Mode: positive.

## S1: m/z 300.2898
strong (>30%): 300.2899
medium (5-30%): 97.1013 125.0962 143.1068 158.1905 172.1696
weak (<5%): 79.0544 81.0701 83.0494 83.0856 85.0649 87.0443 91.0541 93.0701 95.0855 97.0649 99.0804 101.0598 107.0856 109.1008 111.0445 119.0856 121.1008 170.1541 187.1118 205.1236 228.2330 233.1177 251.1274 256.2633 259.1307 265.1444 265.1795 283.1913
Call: C18H38NO2+; most likely C18H38NO2 as [M]+. No structure assigned. Confidence 0.73. Eluted at 460 s.
Peak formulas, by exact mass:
  300.2899 C18H38NO2+ (precursor)
  256.2633 C16H34NO+ (loss of C2H4O)
  228.2330 C14H30NO+ (loss of C4H8O)
  172.1696 C10H22NO+
  170.1541 C10H20NO+
  158.1905 C10H24N+
  143.1068 C8H15O2+
  125.0962 C8H13O+
  121.1008 C9H13+
  119.0856 C9H11+
  109.1008 C8H13+
  107.0856 C8H11+
  101.0598 C5H9O2+
  99.0804 C6H11O+
  97.1013 C7H13+
  97.0649 C6H9O+
  95.0855 C7H11+
  93.0701 C7H9+
  91.0541 C7H7+
  87.0443 C4H7O2+
  85.0649 C5H9O+
  83.0856 C6H11+
  83.0494 C5H7O+
  81.0701 C6H9+
  79.0544 C6H7+
Structure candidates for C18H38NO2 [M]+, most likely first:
  CCCCCCCC[N+](C)(C)CCCCCCCC(=O)O (in silico), p=0.10
  something else, p=0.90

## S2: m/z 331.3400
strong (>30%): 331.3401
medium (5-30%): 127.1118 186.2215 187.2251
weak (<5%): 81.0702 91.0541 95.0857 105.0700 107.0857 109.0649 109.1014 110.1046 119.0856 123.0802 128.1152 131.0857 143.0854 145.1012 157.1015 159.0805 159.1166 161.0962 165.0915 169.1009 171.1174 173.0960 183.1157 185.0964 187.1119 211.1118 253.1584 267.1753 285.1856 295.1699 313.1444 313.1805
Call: Fragments with one fitting formula: 131.0857 C10H11+, 127.1118 C8H15O+, 123.0802 C8H11O+, 119.0856 C9H11+, 109.1014 C8H13+, 109.0649 C7H9O+, 107.0857 C8H11+, 105.0700 C8H9+, 95.0857 C7H11+, 91.0541 C7H7+, 81.0702 C6H9+. Eluted at 477 s.

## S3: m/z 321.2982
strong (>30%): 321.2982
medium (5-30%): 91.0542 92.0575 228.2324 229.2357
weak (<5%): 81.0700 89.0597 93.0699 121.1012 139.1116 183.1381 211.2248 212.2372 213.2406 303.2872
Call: Ion formula probably C21H38NO+. The selected precursor is its M+1 isotope peak. Confidence 0.69. Eluted at 480 s.

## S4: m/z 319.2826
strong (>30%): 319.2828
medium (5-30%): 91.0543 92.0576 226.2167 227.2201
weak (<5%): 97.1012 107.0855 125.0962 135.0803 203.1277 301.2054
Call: C21H36NO+; most likely C21H36NO as [M]+. No structure assigned. Likely class: Benzene and substituted derivatives. The selected precursor is its M+1 isotope peak. Confidence 0.81. Eluted at 481 s.

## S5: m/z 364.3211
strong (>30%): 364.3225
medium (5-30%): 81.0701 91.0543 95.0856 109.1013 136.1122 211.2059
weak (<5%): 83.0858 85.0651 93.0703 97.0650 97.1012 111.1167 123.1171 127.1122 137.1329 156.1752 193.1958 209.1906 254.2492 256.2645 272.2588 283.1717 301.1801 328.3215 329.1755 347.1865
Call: Ion formula probably C23H42NO2+. Confidence 0.84. Eluted at 482 s.
Peak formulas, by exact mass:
  364.3225 C23H42NO2+ (precursor)
  272.2588 C16H34NO2+ (loss of C7H8)
  256.2645 C16H34NO+
  211.2059 C14H27O+
  209.1906 C14H25O+
  193.1958 C14H25+
  156.1752 C10H22N+
  137.1329 C10H17+
  136.1122 C9H14N+
  127.1122 C8H15O+
  123.1171 C9H15+
  111.1167 C8H15+
  109.1013 C8H13+
  97.1012 C7H13+
  97.0650 C6H9O+
  95.0856 C7H11+
  93.0703 C7H9+
  91.0543 C7H7+
  85.0651 C5H9O+
  83.0858 C6H11+
  81.0701 C6H9+

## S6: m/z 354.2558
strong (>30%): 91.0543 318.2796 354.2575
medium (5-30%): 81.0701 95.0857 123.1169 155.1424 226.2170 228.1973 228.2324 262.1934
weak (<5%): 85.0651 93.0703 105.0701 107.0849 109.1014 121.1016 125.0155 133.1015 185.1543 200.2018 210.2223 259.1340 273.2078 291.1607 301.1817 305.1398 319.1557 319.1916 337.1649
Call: Precursor loses HCl to 318.2796. Fragments with one fitting formula: 123.1169 C9H15+, 121.1016 C9H13+, 109.1014 C8H13+, 95.0857 C7H11+, 91.0543 C7H7+, 85.0651 C5H9O+, 81.0701 C6H9+. Possible markers: 91.0543 (benzyl or tropylium). Eluted at 497 s.

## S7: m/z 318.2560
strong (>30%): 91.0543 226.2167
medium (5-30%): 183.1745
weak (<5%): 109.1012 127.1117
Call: Fragments with one fitting formula: 91.0543 C7H7+. Possible markers: 91.0543 (benzyl or tropylium). Formula candidates: C18H37ClNO+ 0.13. Eluted at 511 s.

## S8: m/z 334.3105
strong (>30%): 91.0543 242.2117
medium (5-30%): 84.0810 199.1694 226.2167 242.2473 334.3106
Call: C22H40NO+; most likely C22H40NO as [M]+. No structure assigned. Likely class: Benzene and substituted derivatives. Confidence 0.86. Eluted at 513 s.
Peak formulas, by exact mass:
  334.3106 C22H40NO+ (precursor)
  242.2473 C15H32NO+ (loss of C7H8)
  226.2167 C14H28NO+
  91.0543 C7H7+
  84.0810 C5H10N+
Structure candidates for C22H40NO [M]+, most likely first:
  C[N+](C)(CCCCCCCCCCCCCO)Cc1ccccc1 (in silico), p=0.20
  something else, p=0.80

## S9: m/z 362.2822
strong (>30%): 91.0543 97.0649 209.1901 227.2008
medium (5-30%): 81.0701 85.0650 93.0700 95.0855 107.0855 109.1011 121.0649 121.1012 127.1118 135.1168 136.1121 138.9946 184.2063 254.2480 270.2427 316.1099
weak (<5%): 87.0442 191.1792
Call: Fragments with one fitting formula: 136.1121 C9H14N+, 135.1168 C10H15+, 127.1118 C8H15O+, 121.1012 C9H13+, 121.0649 C8H9O+, 109.1011 C8H13+, 107.0855 C8H11+, 97.0649 C6H9O+, 95.0855 C7H11+, 93.0700 C7H9+, 91.0543 C7H7+, 85.0650 C5H9O+, 81.0701 C6H9+. Possible markers: 91.0543 (benzyl or tropylium). Formula candidates: C19H41NO3P+ 0.14. Eluted at 525 s.

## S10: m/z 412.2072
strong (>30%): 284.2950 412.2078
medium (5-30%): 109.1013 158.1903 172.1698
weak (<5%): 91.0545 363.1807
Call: Fragments with one fitting formula: 172.1698 C10H22NO+, 158.1903 C10H24N+, 109.1013 C8H13+. Eluted at 525 s.

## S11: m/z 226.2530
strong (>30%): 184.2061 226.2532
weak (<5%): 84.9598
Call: C15H32N+; most likely C15H31N as [M+H]+. No structure assigned. Confidence 0.90. Eluted at 537 s.
Peak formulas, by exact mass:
  226.2532 C15H32N+ (precursor)
  184.2061 C12H26N+ (loss of C3H6)

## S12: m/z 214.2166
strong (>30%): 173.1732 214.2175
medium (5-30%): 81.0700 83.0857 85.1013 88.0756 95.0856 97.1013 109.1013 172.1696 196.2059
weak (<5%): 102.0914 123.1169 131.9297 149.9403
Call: Ion formula probably C13H28NO+. The call may need more than this one scan. Confidence 0.84. Eluted at 541 s.
Peak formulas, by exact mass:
  214.2175 C13H28NO+ (precursor)
  196.2059 C13H26N+ (loss of H2O)
  172.1696 C10H22NO+ (loss of C3H6)
  109.1013 C8H13+
  102.0914 C5H12NO+
  97.1013 C7H13+
  95.0856 C7H11+
  88.0756 C4H10NO+
  85.1013 C6H13+
  83.0857 C6H11+
  81.0700 C6H9+
Structure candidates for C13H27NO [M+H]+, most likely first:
  2-aminotridec-4-en-1-ol, CCCCCCCCC=CCC(N)CO, p=0.17
  13-aminotridecan-2-one, CC(=O)CCCCCCCCCCCN, p=0.09
  11-(oxiran-2-yl)undecan-1-amine, NCCCCCCCCCCCC1CO1, p=0.06
  something else, p=0.68

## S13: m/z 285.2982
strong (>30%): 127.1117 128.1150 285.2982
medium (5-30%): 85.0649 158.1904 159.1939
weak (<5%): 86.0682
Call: Ion formula C18H38NO+; adduct and structure open. The selected precursor is its M+1 isotope peak. Confidence 0.96. Eluted at 543 s.

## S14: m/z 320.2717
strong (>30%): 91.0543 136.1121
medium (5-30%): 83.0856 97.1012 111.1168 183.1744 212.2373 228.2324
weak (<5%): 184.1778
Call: Fragments with one fitting formula: 136.1121 C9H14N+, 111.1168 C8H15+, 97.1012 C7H13+, 91.0543 C7H7+, 83.0856 C6H11+. Possible markers: 91.0543 (benzyl or tropylium). Eluted at 545 s.

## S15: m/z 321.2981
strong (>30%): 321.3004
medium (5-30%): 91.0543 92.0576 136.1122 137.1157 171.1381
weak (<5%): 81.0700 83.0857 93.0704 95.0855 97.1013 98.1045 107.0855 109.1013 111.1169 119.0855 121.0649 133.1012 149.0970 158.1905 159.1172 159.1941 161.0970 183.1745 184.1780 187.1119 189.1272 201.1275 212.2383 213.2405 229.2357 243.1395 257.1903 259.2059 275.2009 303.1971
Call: Fragments with one fitting formula: 158.1905 C10H24N+, 121.0649 C8H9O+, 119.0855 C9H11+, 111.1169 C8H15+, 109.1013 C8H13+, 107.0855 C8H11+, 97.1013 C7H13+, 95.0855 C7H11+, 93.0704 C7H9+, 91.0543 C7H7+, 83.0857 C6H11+, 81.0700 C6H9+. Possible markers: 91.0543 (benzyl or tropylium). Eluted at 550 s.

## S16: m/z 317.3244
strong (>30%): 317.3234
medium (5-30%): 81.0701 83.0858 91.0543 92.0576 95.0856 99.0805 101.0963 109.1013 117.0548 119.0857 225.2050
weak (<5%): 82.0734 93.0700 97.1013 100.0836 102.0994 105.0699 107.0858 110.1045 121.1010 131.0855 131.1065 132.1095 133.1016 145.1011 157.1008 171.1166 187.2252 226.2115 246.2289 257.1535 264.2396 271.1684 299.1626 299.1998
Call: Ion formula probably C19H42NO2+. The selected precursor is its M+1 isotope peak. Eluted at 562 s.

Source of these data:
Source given for the study: environmental samples
MS platform: Q Exactive
Material: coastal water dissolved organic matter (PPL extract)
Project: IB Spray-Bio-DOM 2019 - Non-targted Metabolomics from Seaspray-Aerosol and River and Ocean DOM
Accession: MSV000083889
